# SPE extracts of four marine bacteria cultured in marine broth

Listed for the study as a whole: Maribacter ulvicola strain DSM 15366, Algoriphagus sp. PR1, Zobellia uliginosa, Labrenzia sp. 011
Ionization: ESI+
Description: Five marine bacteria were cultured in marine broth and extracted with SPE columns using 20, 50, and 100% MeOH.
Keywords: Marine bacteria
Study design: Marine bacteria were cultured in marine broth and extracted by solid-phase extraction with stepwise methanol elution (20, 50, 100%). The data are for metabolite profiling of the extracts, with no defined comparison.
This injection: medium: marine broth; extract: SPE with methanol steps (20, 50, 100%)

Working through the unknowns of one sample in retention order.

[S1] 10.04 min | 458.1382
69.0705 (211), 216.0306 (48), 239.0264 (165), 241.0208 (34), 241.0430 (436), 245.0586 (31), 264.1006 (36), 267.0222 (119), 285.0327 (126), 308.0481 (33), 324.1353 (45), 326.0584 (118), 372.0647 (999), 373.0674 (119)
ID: Formula candidates: C22H24N3O6S+ (91% of fragment height). Top candidate: [M+H]+ of C22H23N3O6S. Under C22H24N3O6S+: main product ions: 372.0647 C17H14N3O5S+, 326.0584 C16H12N3O3S+, 324.1353 C18H18N3O3+, 285.0327 C14H9N2O3S+, 241.0430 C13H9N2OS+, 239.0264 C13H7N2OS+, 69.0705 C5H9+.

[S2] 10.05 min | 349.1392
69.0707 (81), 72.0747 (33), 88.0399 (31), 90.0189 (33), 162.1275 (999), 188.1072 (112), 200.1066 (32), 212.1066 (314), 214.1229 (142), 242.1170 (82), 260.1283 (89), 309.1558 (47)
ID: Formula candidates: C17H21N2O6+ (78% of fragment height). Top candidate: [M+H]+ of C17H20N2O6. Under C17H21N2O6+: assigned ions: 260.1283 C15H18NO3+, 242.1170 C15H16NO2+, 214.1229 C14H16NO+, 212.1066 C14H14NO+, 188.1072 C12H14NO+, 162.1275 C11H16N+, 69.0707 C5H9+.

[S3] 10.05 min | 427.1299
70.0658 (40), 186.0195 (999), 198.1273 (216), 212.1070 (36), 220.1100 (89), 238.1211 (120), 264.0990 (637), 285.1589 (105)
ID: Formula candidates: C20H24N2NaO5S+ (93% of fragment height).

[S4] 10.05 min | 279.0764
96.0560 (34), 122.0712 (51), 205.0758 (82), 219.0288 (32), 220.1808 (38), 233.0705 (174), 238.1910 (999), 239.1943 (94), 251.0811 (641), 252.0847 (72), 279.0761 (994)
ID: Mass differences fit CO to 251.0811, CH2O2 to 233.0705.

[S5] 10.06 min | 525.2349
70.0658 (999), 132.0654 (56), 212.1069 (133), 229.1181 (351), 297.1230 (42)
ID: Low-mass fragments fit 132.0654 C5H10NO3+, 70.0658 C4H8N+. Commonly read as 70.0658 (proline immonium), though other structures fit.

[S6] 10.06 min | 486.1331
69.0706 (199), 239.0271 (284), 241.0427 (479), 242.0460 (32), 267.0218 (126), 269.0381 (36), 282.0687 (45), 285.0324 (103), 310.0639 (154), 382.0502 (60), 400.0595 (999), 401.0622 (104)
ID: Formula candidates: C23H24N3O7S+ (95% of fragment height). Low-mass fragments fit 69.0706 C5H9+.

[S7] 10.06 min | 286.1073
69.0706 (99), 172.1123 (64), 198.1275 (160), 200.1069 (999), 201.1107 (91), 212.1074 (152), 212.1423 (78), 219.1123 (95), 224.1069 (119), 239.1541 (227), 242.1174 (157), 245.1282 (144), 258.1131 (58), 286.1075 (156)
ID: Ion C16H16NO4+, likely [M+H]+ of C16H15NO4; structure open. (p = 0.75).
Peak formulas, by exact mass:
- m/z 69.0706 C5H9+
- m/z 172.1123 C12H14N+
- m/z 198.1275 C14H16N+ (C2O4 lost)
- m/z 200.1069 C13H14NO+ (C3H2O3 lost)
- m/z 212.1074 C14H14NO+ (C2H2O3 lost)
- m/z 224.1069 C15H14NO+ (CH2O3 lost)
- m/z 242.1174 C15H16NO2+ (CO2 lost)
- m/z 258.1131 C15H16NO3+ (CO lost)
- m/z 286.1075 C16H16NO4+ precursor

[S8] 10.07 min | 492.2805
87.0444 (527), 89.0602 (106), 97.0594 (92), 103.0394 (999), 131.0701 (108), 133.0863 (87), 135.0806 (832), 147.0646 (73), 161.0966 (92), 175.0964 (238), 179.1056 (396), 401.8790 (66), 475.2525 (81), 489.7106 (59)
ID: Low-mass fragments fit 135.0806 C9H11O+, 133.0863 C6H13O3+, 103.0394 C4H7O3+, 89.0602 C4H9O2+, 87.0444 C4H7O2+.

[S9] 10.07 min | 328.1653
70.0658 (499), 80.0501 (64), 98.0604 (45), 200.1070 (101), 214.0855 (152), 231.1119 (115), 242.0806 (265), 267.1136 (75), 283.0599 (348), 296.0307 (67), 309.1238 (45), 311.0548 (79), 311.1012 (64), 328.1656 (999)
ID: Best ion formula, uncertain: C18H22N3O3+. (p = 0.60).
Peak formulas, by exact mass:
- m/z 70.0658 C4H8N+
- m/z 80.0501 C5H6N+
- m/z 98.0604 C5H8NO+
- m/z 200.1070 C13H14NO+
- m/z 214.0855 C13H12NO2+
- m/z 231.1119 C13H15N2O2+ (C5H7NO lost)
- m/z 242.0806 C14H12NO3+ (C4H10N2 lost)
- m/z 267.1136 C16H15N2O2+ (C2H7NO lost)
- m/z 328.1656 C18H22N3O3+ precursor

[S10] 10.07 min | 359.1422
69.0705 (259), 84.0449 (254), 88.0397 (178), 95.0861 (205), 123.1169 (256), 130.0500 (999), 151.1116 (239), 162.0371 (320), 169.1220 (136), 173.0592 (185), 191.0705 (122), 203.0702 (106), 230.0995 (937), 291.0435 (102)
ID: Best ion formula, uncertain: C19H23N2O3S+. (p = 0.60).
Peak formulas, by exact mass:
- m/z 69.0705 C5H9+
- m/z 84.0449 C4H6NO+
- m/z 88.0397 C3H6NO2+
- m/z 95.0861 C7H11+
- m/z 123.1169 C9H15+
- m/z 130.0500 C5H8NO3+
- m/z 151.1116 C10H15O+
- m/z 162.0371 C9H8NS+
- m/z 169.1220 C10H17O2+
- m/z 173.0592 C11H9O2+
- m/z 191.0705 C11H11O3+
- m/z 203.0702 C12H11O3+
- m/z 230.0995 C14H16NS+

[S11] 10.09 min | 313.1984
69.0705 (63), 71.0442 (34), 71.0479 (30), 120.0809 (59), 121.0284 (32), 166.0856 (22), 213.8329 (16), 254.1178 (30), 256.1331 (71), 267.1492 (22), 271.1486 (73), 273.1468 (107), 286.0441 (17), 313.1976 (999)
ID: Low-mass fragments fit 120.0809 C8H10N+, 69.0705 C5H9+. Commonly read as 120.0809 (phenylalanine immonium), though other structures fit.

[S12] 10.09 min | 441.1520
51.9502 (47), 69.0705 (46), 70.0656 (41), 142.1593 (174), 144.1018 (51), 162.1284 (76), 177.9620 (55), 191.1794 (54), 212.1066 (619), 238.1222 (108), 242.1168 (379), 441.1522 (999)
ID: Formula candidates: C19H25N2O10+ (94% of fragment height). Low-mass fragments fit 162.1284 C11H16N+, 142.1593 C9H20N+, 70.0656 C4H8N+, 69.0705 C5H9+.

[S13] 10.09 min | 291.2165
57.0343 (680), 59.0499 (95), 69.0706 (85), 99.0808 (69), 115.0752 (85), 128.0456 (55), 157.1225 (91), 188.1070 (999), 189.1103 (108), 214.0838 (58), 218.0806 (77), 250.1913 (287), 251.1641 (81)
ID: Formula candidates: C16H27N4O+ (62% of fragment height). Low-mass fragments fit 157.1225 C9H17O2+, 99.0808 C6H11O+, 69.0706 C5H9+, 59.0499 C3H7O+, 57.0343 C3H5O+.

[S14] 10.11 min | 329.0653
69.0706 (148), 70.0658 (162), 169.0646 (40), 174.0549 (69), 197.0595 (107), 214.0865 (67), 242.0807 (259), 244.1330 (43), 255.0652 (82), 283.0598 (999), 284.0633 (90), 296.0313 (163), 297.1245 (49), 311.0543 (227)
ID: Formula candidates: C12H14ClN4O5+ (73% of fragment height). Mass differences fit H2O to 311.0543, CH2O2 to 283.0598. Low-mass fragments fit 70.0658 C4H8N+, 69.0706 C5H9+. Commonly read as 70.0658 (proline immonium), though other structures fit.

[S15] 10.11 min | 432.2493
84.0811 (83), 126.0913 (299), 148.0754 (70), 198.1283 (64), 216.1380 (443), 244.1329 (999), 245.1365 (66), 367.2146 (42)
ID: Formula candidates: C23H34N3O5+ (85% of fragment height). Low-mass fragments fit 84.0811 C5H10N+.

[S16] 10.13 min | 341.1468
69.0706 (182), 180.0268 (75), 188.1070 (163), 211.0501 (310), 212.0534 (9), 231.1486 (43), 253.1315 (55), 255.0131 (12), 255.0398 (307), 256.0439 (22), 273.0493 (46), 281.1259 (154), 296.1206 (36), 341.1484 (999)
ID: Best ion formula, uncertain: C17H22N2NaO4+.

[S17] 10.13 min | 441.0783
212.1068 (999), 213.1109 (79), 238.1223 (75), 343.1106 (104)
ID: Formula candidates: C18H21N2O7S2+ (95% of fragment height).

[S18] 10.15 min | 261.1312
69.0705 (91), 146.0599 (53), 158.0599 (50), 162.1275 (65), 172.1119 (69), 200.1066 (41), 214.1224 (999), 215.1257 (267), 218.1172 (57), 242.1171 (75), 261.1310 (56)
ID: Low-mass fragments fit 69.0705 C5H9+.

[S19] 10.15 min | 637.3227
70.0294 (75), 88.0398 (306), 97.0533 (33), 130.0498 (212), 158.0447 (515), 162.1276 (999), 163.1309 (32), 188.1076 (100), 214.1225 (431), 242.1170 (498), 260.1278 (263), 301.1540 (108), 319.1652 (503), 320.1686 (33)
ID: The ion at 319.1652 would be the monomer if this is a proton-bound dimer. Low-mass fragments fit 162.1276 C11H16N+, 130.0498 C5H8NO3+, 88.0398 C3H6NO2+, 70.0294 C3H4NO+.

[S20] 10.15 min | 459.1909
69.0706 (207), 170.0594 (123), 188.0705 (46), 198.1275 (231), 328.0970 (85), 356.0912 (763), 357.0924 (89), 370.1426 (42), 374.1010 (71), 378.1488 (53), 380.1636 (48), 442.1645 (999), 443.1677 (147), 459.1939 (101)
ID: Best ion formula, uncertain: C27H27N2O5+. (p = 0.60).
Peak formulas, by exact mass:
- m/z 69.0706 C5H9+
- m/z 170.0594 C11H8NO+
- m/z 188.0705 C11H10NO2+
- m/z 198.1275 C14H16N+
- m/z 328.0970 C21H14NO3+
- m/z 356.0912 C22H14NO4+
- m/z 370.1426 C24H20NO3+ (C3H7NO2 lost)
- m/z 374.1010 C22H16NO5+ (C5H11N lost)
- m/z 378.1488 C26H20NO2+ (CH7NO3 lost)
- m/z 380.1636 C26H22NO2+ (CH5NO3 lost)
- m/z 442.1645 C27H24NO5+ (NH3 lost)
- m/z 459.1939 C27H27N2O5+ precursor

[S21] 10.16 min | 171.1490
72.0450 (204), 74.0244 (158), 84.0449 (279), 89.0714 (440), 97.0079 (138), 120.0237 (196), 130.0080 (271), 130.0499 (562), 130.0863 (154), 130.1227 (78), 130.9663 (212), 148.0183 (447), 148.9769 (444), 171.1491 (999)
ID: Best ion formula, uncertain: C9H19N2O+. The call may need more than this one scan. Much of the strong signal is not assigned to this ion.

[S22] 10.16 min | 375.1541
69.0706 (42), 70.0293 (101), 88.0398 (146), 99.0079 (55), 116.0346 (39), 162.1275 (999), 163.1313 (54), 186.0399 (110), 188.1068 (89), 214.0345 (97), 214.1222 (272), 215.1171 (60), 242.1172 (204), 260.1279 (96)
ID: Formula candidates: C19H23N2O6+ (93% of fragment height). Low-mass fragments fit 162.1275 C11H16N+, 99.0079 C4H3O3+, 88.0398 C3H6NO2+, 70.0293 C3H4NO+.

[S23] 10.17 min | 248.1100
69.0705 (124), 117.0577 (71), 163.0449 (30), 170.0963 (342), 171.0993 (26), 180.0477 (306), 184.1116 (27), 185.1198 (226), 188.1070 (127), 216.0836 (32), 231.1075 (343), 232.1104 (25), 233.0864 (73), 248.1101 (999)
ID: Ion C14H18NOS+, likely [M+H]+ of C14H17NOS; structure open. (p = 0.88).
Peak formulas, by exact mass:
- m/z 69.0705 C5H9+
- m/z 117.0577 C8H7N+•
- m/z 170.0963 C12H12N+ (C2H6OS lost)
- m/z 180.0477 C9H10NOS+ (C5H8 lost)
- m/z 184.1116 C13H14N+ (CH4OS lost)
- m/z 185.1198 C13H15N+•
- m/z 188.1070 C12H14NO+ (C2H4S lost)
- m/z 216.0836 C13H14NS+ (CH4O lost)
- m/z 231.1075 C14H17NS+•
- m/z 233.0864 C13H15NOS+•
- m/z 248.1101 C14H18NOS+ precursor

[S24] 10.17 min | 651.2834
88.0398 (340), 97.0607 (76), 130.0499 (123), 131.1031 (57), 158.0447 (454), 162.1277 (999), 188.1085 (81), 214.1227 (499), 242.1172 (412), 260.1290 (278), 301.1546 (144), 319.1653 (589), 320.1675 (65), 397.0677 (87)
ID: Low-mass fragments fit 162.1277 C11H16N+, 130.0499 C5H8NO3+, 88.0398 C3H6NO2+.

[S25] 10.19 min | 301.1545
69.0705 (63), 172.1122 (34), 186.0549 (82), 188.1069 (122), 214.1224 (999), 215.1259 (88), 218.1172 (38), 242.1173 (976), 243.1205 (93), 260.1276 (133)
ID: Best ion formula, uncertain: C17H21N2O3+. (p = 0.81).
Peak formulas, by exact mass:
- m/z 69.0705 C5H9+
- m/z 186.0549 C11H8NO2+
- m/z 188.1069 C12H14NO+
- m/z 214.1224 C14H16NO+ (C3H5NO2 lost)
- m/z 242.1173 C15H16NO2+ (C2H5NO lost)
- m/z 260.1276 C15H18NO3+ (C2H3N lost)

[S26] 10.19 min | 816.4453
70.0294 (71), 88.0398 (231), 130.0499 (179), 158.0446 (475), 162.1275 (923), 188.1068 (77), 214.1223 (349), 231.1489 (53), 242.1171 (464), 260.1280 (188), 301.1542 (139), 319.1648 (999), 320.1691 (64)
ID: Low-mass fragments fit 162.1275 C11H16N+, 130.0499 C5H8NO3+, 88.0398 C3H6NO2+, 70.0294 C3H4NO+.

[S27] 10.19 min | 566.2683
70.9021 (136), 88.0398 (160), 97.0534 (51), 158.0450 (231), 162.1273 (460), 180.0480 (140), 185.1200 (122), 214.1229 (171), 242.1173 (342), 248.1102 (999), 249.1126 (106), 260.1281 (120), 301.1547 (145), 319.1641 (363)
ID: Low-mass fragments fit 162.1273 C11H16N+, 88.0398 C3H6NO2+.

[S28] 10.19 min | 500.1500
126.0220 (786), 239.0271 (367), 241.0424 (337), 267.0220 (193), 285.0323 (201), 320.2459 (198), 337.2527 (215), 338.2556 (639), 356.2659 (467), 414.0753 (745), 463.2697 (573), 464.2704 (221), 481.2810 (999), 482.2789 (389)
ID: Unassigned.

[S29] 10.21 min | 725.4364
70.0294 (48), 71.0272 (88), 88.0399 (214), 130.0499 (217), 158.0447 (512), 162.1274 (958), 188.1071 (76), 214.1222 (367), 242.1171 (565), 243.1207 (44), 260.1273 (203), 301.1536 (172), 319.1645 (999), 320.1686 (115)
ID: Low-mass fragments fit 162.1274 C11H16N+, 130.0499 C5H8NO3+, 88.0399 C3H6NO2+.
